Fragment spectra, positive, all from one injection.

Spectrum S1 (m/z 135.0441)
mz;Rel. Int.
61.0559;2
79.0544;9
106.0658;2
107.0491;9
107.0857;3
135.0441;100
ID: Ion C8H7O2+, likely [M+H]+ of C8H6O2; structure open. (p = 0.83). Eluted at 2.4 min.
Possible structures for C8H6O2 [M+H]+ (probability): Phthalaldehyde, O=Cc1ccccc1C=O: 37%; 4H-pentalene-1,3-dione, O=C1CC(=O)C2=C1C=CC2: 5%; 5-methylidene-6H-cyclopenta[c]furan-4-one, C=C1Cc2cocc2C1=O: 4%; something else: 54%
Assigned peaks: 79.0544 C6H7+; 107.0491 C7H7O+; 135.0441 precursor

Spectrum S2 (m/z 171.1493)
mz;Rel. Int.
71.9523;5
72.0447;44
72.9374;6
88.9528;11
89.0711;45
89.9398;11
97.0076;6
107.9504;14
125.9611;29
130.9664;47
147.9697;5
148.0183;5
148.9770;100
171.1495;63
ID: Tentative composition C9H19N2O+. Some main peaks are unassigned, so the spectrum may be mixed. Eluted at 2.0 min.

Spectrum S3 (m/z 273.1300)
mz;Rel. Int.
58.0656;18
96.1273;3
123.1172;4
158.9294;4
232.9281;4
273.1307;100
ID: Reads as inorganic or metal-containing ion. This scan alone may not settle the call. (p = 0.72). Eluted at 2.3 min.

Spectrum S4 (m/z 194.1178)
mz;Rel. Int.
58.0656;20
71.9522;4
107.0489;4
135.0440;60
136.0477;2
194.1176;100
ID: [M]+ of C11H16NO2; a weak lead is (4-carboxyphenyl)methyl-trimethylazanium, C[N+](C)(C)Cc1ccc(C(=O)O)cc1 or something close to it. (p = 0.52). Eluted at 2.2 min.
Possible structures for C11H16NO2 [M]+ (probability): (4-carboxyphenyl)methyl-trimethylazanium, C[N+](C)(C)Cc1ccc(C(=O)O)cc1: 39%; (3-carboxyphenyl)methyl-trimethylazanium, C[N+](C)(C)Cc1cccc(C(=O)O)c1: 6%; something else: 55%
Assigned peaks: 58.0656 C3H8N+; 107.0489 C7H7O+; 135.0440 C8H7O2+; 194.1176 precursor

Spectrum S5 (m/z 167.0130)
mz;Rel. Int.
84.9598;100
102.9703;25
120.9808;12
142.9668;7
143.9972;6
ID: Reads as inorganic or metal-containing ion. (p = 0.80). Eluted at 1.9 min.

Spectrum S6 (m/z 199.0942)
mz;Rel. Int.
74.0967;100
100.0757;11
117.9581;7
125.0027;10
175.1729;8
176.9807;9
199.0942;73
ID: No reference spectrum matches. No confident formula. Eluted at 2.2 min.

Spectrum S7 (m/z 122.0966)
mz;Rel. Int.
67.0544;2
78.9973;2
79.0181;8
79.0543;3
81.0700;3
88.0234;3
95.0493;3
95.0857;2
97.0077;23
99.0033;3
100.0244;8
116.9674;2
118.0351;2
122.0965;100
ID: Composition C8H12N+; not identified further. Eluted at 2.3 min.

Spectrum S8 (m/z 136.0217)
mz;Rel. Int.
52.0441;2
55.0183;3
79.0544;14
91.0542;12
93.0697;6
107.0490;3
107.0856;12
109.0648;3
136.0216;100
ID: Reads as inorganic or metal-containing ion. This scan alone may not settle the call. (p = 0.78). Eluted at 2.2 min.

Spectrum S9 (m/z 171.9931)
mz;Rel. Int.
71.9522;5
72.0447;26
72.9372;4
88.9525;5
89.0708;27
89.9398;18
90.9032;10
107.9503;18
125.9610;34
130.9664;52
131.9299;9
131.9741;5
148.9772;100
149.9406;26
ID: Reads as inorganic or metal-containing ion. (p = 0.80). Eluted at 2.0 min.

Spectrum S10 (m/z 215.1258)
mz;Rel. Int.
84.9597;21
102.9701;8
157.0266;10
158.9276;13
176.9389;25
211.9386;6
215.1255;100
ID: Reads as inorganic or metal-containing ion. This scan alone may not settle the call. (p = 0.78). Eluted at 2.0 min.

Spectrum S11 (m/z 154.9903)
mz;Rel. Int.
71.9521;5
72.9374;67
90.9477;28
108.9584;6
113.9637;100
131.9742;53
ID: Reads as inorganic or metal-containing ion. (p = 0.80). Eluted at 2.4 min.

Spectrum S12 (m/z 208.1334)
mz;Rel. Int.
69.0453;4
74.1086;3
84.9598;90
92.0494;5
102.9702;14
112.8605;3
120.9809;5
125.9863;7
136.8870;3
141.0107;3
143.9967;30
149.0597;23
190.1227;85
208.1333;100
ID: Composition C12H18NO2+; not identified further. This scan alone may not settle the call. Eluted at 2.2 min.

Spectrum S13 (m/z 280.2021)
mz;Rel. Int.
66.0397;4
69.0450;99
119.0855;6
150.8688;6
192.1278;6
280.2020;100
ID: Tentative composition C15H26N3O2+. This scan alone may not settle the call. (p = 0.89). Eluted at 2.2 min.
Assigned peaks: 69.0450 C3H5N2+; 119.0855 C9H11+; 280.2020 precursor

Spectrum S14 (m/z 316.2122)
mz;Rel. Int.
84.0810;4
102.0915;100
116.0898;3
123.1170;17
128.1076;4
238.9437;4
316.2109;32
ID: Ion C16H30NO5+, likely [M+H]+ of C16H29NO5; structure open. (p = 0.90). Eluted at 2.0 min.
Possible structures for C16H29NO5 [M+H]+ (probability): COC(=O)CCC(=O)OCCN1C(C)(C)CC(O)CC1(C)C: 11%; CC1(C)CC(OC(=O)CCCC(=O)O)CC(C)(C)N1CCO (in silico): 3%; COC(=O)CCC(=O)OC1CC(C)(C)N(CCO)C(C)(C)C1 (in silico): 3%; something else: 83%
Assigned peaks: 84.0810 C5H10N+; 102.0915 C5H12NO+; 123.1170 C9H15+; 128.1076 C7H14NO+; 316.2109 precursor

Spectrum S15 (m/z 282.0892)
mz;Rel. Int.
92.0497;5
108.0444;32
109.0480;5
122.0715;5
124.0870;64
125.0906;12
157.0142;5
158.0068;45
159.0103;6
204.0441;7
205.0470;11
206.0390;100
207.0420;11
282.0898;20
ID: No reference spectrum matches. No confident formula. Low-mass fragments fit 124.0870 C6H10N3+, 122.0715 C6H8N3+, 108.0444 C6H6NO+, 92.0497 C6H6N+. Eluted at 2.4 min.

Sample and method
Species: Homo sapiens
Instrument: Q Exactive
Study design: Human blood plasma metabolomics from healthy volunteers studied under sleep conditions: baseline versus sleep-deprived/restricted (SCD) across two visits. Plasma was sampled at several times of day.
Sample metadata: method: C18 positive mode Q Exactive; clinical group: sleep deprivation; time: Visit1; material: blood plasma; sampling clock time: 23:15; extract: methanol-water (4:1)
Data set: ONR Primary - Human-Plasma
